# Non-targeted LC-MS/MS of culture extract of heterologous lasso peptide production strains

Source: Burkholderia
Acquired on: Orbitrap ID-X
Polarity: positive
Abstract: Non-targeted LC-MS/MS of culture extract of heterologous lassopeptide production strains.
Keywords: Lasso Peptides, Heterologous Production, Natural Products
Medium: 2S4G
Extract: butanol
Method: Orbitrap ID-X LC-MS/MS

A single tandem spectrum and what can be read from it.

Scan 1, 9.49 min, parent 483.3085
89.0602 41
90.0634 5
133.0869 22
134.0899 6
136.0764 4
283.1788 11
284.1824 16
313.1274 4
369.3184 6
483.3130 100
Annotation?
Low-mass fragments fit 136.0764 C8H10NO+, 89.0602 C4H9O2+. No confident formula. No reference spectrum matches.
